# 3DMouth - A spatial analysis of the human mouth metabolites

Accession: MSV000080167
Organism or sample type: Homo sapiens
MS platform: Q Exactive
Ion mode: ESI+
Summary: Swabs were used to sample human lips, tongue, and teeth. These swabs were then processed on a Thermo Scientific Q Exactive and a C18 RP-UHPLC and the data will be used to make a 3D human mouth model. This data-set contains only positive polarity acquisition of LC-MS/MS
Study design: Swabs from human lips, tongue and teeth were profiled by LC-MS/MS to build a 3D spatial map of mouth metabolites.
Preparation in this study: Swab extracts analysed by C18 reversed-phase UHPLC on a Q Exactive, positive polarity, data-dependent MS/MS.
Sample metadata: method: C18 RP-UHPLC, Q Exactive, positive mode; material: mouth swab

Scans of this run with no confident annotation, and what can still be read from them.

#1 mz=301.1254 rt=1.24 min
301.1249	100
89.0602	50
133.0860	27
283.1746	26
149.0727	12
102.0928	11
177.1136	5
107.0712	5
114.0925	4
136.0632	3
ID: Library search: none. No confident formula. Small ions: 107.0712 C4H11O3+, 89.0602 C4H9O2+. Possible markers: 89.0602 (polyethylene glycol unit).

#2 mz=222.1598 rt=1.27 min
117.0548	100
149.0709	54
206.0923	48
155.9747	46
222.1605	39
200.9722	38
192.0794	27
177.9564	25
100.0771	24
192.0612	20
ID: C12H20N3O+; most likely C12H19N3O as [M+H]+. No structure assigned. Much of the strong signal is not assigned to this ion.

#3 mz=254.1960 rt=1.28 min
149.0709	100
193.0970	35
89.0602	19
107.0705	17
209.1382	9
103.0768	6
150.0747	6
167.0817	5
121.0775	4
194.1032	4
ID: Best ion formula, uncertain: C11H28NO5+. This scan alone may not settle the call. Much of the strong signal is not assigned to this ion.

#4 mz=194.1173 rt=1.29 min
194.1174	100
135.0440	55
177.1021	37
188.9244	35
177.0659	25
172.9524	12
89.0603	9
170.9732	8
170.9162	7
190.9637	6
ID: The ion is C11H16NO2+.

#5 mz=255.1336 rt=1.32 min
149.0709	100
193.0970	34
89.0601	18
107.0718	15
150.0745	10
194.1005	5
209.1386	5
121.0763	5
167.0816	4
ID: [M+H]+ of C12H18N2O4; a weak lead is Cc1ccc(NC(=O)OCCOCCO)cc1N or something close to it. Likely class: Benzene and substituted derivatives. Estimated probability 0.51.
Possible structures for C12H18N2O4 [M+H]+ (probability): Cc1ccc(NC(=O)OCCOCCO)cc1N (0.39); Cc1ccc(N)cc1NC(=O)OCCOCCO (0.21); Cc1c(N)cccc1NC(=O)OCCOCCO (0.15); not listed (0.25)
Peak formulas, by exact mass: 89.0601 = C4H9O2+; 121.0763 = C7H9N2+; 149.0709 = C8H9N2O+; 167.0816 = C8H11N2O2+ loss of C4H8O2; 193.0970 = C10H13N2O2+ loss of C2H6O2

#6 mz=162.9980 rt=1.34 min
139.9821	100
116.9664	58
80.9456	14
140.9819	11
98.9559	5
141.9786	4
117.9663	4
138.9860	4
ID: Likely inorganic or metal-containing ion. Estimated probability 0.80.

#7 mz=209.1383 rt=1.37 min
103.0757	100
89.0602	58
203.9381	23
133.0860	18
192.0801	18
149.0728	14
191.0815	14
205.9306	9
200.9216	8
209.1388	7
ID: [M+H]+ of C9H20O5; a weak lead is COCCOCCOCCOCCO or something close to it. Likely class: Organooxygen compounds. Estimated probability 0.52.
Possible structures for C9H20O5 [M+H]+ (probability): COCCOCCOCCOCCO (0.34); not listed (0.66)
Peak formulas, by exact mass: 89.0602 = C4H9O2+; 103.0757 = C5H11O2+; 209.1388 = C9H21O5+ precursor

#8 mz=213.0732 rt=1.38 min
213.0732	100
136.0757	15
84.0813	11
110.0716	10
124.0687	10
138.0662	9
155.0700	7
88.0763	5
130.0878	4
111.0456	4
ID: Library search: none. No confident formula. Small ions: 138.0662 C6H8N3O+.

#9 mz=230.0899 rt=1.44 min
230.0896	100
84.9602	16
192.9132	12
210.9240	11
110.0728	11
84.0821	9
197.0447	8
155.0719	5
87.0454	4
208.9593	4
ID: The ion is C10H13N3NaO2+. Another ion of the same compound would help confirm this.

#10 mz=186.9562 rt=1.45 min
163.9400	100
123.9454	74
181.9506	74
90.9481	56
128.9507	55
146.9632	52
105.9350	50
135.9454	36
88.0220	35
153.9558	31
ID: Likely inorganic or metal-containing ion. Estimated probability 0.80.

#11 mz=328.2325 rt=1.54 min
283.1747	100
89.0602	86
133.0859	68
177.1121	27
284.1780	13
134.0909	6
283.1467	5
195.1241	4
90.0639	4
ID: Tentatively CCOCCOCCOCCOCCOCCOCCO (C14H30O7, [M+NH4]+). Likely class: Organooxygen compounds. Estimated probability 0.62.
Possible structures for C14H30O7 [M+NH4]+ (probability): CCOCCOCCOCCOCCOCCOCCO (0.62); not listed (0.38)
Peak formulas, by exact mass: 89.0602 = C4H9O2+; 177.1121 = C8H17O4+; 195.1241 = C8H19O5+; 283.1747 = C12H27O7+ loss of C2H7N

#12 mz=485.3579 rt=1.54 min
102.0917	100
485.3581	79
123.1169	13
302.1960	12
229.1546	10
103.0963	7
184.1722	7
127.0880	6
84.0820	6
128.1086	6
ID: [M+H]+ of C26H48N2O6, probably CC1(C)CC(OC(=O)CCC(=O)OC2CC(C)(C)N(CCO)C(C)(C)C2)CC(C)(C)N1CCO. Likely class: Piperidines. Estimated probability 0.71.
Possible structures for C26H48N2O6 [M+H]+ (probability): CC1(C)CC(OC(=O)CCC(=O)OC2CC(C)(C)N(CCO)C(C)(C)C2)CC(C)(C)N1CCO (0.71); CCON1C(C)(C)CC(OC(=O)CCC(=O)OC2CC(C)(C)N(OCC)C(C)(C)C2)CC1(C)C (0.04); not listed (0.25)
Peak formulas, by exact mass: 84.0820 = C5H10N+ tetrahydropyridinium (piperidine type); 102.0917 = C5H12NO+; 123.1169 = C9H15+; 229.1546 = C11H21N2O3+; 302.1960 = C15H28NO5+ (piece *OC(=O)CCC(=O)OC1CC(C)(C)N(CCO)C(C)(C)C1); 485.3581 = C26H49N2O6+ precursor

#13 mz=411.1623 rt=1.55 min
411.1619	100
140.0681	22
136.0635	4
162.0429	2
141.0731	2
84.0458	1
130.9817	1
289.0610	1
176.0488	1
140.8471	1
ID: The ion is C18H28NaO9+. Another ion of the same compound would help confirm this.

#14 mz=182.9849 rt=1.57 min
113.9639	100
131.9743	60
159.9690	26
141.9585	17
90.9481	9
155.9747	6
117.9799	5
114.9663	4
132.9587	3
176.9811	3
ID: Likely inorganic or metal-containing ion. Estimated probability 0.80.

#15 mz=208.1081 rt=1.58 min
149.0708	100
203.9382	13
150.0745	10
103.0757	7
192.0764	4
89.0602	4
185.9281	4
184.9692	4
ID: C10H14N3O2+; most likely C10H13N3O2 as [M+H]+. No structure assigned. Estimated probability 0.73.
Peak formulas, by exact mass: 103.0757 = C5H11O2+; 149.0708 = C8H9N2O+ loss of C2H5NO; 192.0764 = C9H10N3O2+ loss of CH4

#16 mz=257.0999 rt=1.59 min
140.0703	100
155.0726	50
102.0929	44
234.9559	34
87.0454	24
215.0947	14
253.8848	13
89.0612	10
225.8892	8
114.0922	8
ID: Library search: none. No confident formula. Small ions: 114.0922 C6H12NO+.

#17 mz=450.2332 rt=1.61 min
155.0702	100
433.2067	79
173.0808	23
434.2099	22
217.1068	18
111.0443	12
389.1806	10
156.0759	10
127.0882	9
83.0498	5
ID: [M+NH4]+ of C20H32O10, probably 1,4,7,14,17,20-hexaoxacyclohexacosane-8,13,21,26-tetrone, O=C1CCCCC(=O)OCCOCCOC(=O)CCCCC(=O)OCCOCCO1. Likely class: Carboxylic acids and derivatives. Estimated probability 0.74.
Possible structures for C20H32O10 [M+NH4]+ (probability): 1,4,7,14,17,20-hexaoxacyclohexacosane-8,13,21,26-tetrone, O=C1CCCCC(=O)OCCOCCOC(=O)CCCCC(=O)OCCOCCO1 (0.74); not listed (0.26)
Peak formulas, by exact mass: 83.0498 = C5H7O+; 111.0443 = C6H7O2+; 389.1806 = C18H29O9+ loss of C2H7NO; 433.2067 = C20H33O10+ loss of NH3

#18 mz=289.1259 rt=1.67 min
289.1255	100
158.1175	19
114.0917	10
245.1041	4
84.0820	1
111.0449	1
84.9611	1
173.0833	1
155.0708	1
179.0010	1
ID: The ion is C11H22NaO7+. Another ion of the same compound would help confirm this.

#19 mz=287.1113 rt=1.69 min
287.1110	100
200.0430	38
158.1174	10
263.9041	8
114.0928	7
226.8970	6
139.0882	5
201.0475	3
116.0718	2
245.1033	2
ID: C12H16N4NaO3+; most likely C12H16N4O3 as [M+Na]+. No structure assigned. Another ion of the same compound would help confirm this. Estimated probability 0.79.
Peak formulas, by exact mass: 116.0718 = C5H10NO2+; 200.0430 = C8H7N3NaO2+ loss of C4H9NO; 245.1033 = C12H13N4O2+ loss of H3NaO; 287.1110 = C12H16N4NaO3+ precursor

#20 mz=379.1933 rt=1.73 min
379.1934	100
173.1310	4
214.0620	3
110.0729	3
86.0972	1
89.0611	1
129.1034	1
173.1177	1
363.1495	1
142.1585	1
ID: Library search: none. No confident formula. Small ions: 142.1585 C9H20N+, 129.1034 C6H13N2O+, 86.0972 C5H12N+. Possible markers: 86.0972 (leucine or isoleucine immonium).

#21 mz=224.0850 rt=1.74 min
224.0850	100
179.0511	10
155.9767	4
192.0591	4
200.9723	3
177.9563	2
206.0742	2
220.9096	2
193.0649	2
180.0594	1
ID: Reads as calcium adduct ion (CaC8H21O2Cl+). Estimated probability 0.52.

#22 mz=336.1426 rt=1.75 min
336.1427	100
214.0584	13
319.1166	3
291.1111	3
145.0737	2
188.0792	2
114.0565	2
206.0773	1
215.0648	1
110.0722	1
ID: C16H19N5NaO2+; most likely C16H19N5O2 as [M+Na]+. No structure assigned. Estimated probability 0.80.
Peak formulas, by exact mass: 110.0722 = C5H8N3+; 145.0737 = C7H10N2Na+; 188.0792 = C8H11N3NaO+; 206.0773 = C7H11N4NaO2+•; 214.0584 = C9H9N3NaO2+; 319.1166 = C16H16N4NaO2+ loss of NH3; 336.1427 = C16H19N5NaO2+ precursor

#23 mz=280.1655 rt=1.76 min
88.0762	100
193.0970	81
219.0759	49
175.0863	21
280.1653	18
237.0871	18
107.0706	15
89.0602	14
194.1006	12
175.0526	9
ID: Best ion formula, uncertain: C14H22N3O3+. Estimated probability 0.52.
Peak formulas, by exact mass: 88.0762 = C4H10NO+; 107.0706 = C4H11O3+; 175.0863 = C10H11N2O+; 193.0970 = C10H13N2O2+ loss of C4H9NO; 280.1653 = C14H22N3O3+ precursor

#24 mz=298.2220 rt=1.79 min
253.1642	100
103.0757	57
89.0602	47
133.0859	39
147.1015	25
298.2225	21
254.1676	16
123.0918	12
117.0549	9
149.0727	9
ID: Best ion formula, uncertain: C13H32NO6+. Estimated probability 0.57.
Peak formulas, by exact mass: 89.0602 = C4H9O2+; 103.0757 = C5H11O2+; 117.0549 = C5H9O3+; 147.1015 = C7H15O3+; 253.1642 = C11H25O6+ loss of C2H7N; 298.2225 = C13H32NO6+ precursor

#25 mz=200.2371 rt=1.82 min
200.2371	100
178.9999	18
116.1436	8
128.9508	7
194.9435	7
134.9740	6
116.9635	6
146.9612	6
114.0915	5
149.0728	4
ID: Best ion formula, uncertain: C13H30N+.

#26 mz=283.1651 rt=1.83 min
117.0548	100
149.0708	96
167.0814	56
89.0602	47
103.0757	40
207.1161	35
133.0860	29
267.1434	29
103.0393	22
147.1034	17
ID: Best ion formula, uncertain: C14H23N2O4+. Estimated probability 0.53.
Peak formulas, by exact mass: 103.0393 = C4H7O3+; 103.0757 = C5H11O2+; 117.0548 = C5H9O3+; 149.0708 = C8H9N2O+; 167.0814 = C8H11N2O2+

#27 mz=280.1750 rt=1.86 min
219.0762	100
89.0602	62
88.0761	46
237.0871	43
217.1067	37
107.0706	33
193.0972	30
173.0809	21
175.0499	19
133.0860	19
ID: Best ion formula, uncertain: C12H26NO6+. This scan alone may not settle the call. Much of the strong signal is not assigned to this ion.

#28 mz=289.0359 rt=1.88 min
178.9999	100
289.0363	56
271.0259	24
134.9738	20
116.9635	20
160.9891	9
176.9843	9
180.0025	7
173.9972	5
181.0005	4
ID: Likely metal adduct ion. Estimated probability 0.61.

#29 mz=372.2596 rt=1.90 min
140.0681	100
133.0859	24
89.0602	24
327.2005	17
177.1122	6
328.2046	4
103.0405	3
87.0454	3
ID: The ion is C16H38NO8+. This scan alone may not settle the call. Much of the strong signal is not assigned to this ion.

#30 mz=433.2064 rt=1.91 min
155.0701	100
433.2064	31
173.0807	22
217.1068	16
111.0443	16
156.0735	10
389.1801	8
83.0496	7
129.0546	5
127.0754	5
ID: Tentatively 1,4,7,14,17,20-hexaoxacyclohexacosane-8,13,21,26-tetrone, O=C1CCCCC(=O)OCCOCCOC(=O)CCCCC(=O)OCCOCCO1 (C20H32O10, [M+H]+). Likely class: Carboxylic acids and derivatives. Estimated probability 0.67.
Possible structures for C20H32O10 [M+H]+ (probability): 1,4,7,14,17,20-hexaoxacyclohexacosane-8,13,21,26-tetrone, O=C1CCCCC(=O)OCCOCCOC(=O)CCCCC(=O)OCCOCCO1 (0.67); not listed (0.33)
Peak formulas, by exact mass: 83.0496 = C5H7O+; 111.0443 = C6H7O2+; 127.0754 = C7H11O2+; 129.0546 = C6H9O3+; 389.1801 = C18H29O9+ loss of C2H4O; 433.2064 = C20H33O10+ precursor
